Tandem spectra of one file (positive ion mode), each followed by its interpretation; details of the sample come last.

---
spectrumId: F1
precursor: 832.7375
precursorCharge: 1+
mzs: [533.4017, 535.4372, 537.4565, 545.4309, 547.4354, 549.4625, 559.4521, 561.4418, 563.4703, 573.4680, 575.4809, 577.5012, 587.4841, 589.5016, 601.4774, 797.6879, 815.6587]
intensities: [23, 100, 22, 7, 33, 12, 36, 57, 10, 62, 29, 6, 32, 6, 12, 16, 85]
Tentative composition C52H98NO6+. It comes off at 27.0 min.

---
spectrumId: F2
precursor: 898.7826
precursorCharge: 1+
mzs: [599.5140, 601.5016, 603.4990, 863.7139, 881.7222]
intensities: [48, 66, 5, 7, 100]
Composition C57H104NO6+; not identified further. This scan alone may not settle the call. It comes off at 27.3 min.

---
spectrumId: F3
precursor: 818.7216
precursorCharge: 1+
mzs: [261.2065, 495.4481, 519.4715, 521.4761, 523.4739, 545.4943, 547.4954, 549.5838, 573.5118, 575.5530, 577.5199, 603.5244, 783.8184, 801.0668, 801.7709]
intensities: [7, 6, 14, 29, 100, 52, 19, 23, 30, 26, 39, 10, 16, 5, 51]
Composition C51H96NO6+; not identified further. It comes off at 27.0 min.

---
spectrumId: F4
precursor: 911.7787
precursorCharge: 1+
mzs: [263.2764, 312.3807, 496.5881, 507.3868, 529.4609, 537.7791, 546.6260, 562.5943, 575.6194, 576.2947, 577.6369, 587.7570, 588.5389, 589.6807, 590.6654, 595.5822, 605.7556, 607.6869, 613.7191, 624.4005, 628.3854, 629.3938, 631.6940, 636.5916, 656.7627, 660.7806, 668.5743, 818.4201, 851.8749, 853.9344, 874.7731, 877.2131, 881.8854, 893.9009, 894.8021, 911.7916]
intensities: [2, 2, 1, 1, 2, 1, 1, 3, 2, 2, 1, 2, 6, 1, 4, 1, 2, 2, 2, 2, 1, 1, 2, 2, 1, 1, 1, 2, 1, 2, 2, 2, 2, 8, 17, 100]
Tentative composition C57H103N2O6+. Another ion of the same compound would help confirm this. It comes off at 26.9 min.

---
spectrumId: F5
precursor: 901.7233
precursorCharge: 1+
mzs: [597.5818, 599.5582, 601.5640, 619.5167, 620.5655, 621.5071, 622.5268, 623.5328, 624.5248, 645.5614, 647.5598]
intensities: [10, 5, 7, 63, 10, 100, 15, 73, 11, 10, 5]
Tentative composition C57H98NaO6+. This scan alone may not settle the call. It comes off at 27.0 min.

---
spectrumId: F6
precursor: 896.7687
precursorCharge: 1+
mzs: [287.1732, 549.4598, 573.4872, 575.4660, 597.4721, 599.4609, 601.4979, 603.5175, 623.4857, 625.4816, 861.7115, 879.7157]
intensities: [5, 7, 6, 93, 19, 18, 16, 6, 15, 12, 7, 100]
Composition C57H102NO6+; not identified further. It comes off at 27.1 min.

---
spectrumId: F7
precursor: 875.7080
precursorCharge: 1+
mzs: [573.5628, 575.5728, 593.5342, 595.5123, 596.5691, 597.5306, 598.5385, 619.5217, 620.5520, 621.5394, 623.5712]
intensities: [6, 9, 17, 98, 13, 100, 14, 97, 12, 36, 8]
Composition C55H96NaO6+; not identified further. This scan alone may not settle the call. It comes off at 26.9 min.

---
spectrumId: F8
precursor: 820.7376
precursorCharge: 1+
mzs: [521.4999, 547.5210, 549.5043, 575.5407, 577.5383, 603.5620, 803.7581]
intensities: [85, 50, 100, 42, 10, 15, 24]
Composition C51H98NO6+; not identified further. This scan alone may not settle the call. It comes off at 27.1 min.

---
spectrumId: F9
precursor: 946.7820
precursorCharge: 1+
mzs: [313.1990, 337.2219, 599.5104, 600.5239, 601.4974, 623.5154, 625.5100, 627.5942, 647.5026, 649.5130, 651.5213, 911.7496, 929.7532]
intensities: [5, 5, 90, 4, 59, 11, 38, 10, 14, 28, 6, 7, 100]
Tentative composition C61H104NO6+. It comes off at 26.9 min.

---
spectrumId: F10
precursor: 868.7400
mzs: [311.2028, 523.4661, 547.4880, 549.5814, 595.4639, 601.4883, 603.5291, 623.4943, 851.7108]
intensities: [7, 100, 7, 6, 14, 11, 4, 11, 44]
Tentative composition C55H98NO6+. Much of the strong signal is not assigned to this ion. It comes off at 26.9 min.

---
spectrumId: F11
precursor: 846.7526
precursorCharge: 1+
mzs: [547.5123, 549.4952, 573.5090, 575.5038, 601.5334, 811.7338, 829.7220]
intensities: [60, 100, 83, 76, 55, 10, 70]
Tentative composition C53H100NO6+. This scan alone may not settle the call. It comes off at 27.2 min.

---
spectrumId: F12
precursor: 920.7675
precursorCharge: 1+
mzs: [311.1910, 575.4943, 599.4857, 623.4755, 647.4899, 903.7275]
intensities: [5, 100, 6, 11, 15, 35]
Composition C59H102NO6+; not identified further. It comes off at 26.9 min.

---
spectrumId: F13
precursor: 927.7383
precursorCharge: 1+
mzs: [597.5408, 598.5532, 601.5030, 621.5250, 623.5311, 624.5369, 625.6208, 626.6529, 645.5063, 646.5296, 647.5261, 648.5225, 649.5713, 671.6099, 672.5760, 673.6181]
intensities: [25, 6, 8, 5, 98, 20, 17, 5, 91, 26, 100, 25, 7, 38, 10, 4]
ion: ["C44H69+", null, null, "C42H69O3+", null, null, null, null, null, null, "C40H71O6+", null, "C39H78NaO5+", null, null, null]
Tentative composition C59H100NaO6+. It comes off at 27.2 min.

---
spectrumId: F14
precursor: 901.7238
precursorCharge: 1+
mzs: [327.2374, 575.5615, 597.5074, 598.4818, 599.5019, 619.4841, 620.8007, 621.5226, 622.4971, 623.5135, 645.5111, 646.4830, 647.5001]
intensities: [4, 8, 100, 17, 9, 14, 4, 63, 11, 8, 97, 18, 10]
ion: [null, null, null, null, null, null, null, null, "C41H66O4+•", "C43H68NaO+", null, null, "C41H68NaO4+"]
Likely formula C57H98O6 ([M+Na]+, ion C57H98NaO6+). Class: Glycerolipids. This scan alone may not settle the call. It comes off at 27.2 min.

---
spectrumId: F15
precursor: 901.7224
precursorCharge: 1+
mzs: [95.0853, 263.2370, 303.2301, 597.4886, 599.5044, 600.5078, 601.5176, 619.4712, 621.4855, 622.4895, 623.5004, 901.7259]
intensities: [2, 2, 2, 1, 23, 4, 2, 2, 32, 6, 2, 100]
ion: ["C7H11+", "C18H31O+", "C18H32NaO2+", "C39H65O4+", "C39H67O4+", null, null, null, null, null, "C39H68NaO4+", "C57H98NaO6+ (precursor)"]
Tentative composition C57H98NaO6+. It comes off at 26.8 min.

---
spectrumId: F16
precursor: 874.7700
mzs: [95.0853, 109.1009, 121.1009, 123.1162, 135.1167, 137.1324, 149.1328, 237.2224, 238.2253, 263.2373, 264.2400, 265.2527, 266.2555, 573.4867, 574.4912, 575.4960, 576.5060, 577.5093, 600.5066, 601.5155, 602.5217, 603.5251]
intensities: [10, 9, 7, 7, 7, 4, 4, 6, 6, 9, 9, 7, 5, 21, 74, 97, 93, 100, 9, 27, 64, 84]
Small ions: 135.1167 C10H15+, 123.1162 C9H15+, 121.1009 C9H13+, 109.1009 C8H13+, 95.0853 C7H11+. No formula scored well. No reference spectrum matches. It comes off at 27.2 min.

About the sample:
MS platform: LTQ Velos ETD
Study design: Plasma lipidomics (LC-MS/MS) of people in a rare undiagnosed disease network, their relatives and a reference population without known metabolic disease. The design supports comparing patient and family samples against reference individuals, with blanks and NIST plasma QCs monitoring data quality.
Run type: pooled QC
Method: LC-MS/MS lipidomics positive mode
Study: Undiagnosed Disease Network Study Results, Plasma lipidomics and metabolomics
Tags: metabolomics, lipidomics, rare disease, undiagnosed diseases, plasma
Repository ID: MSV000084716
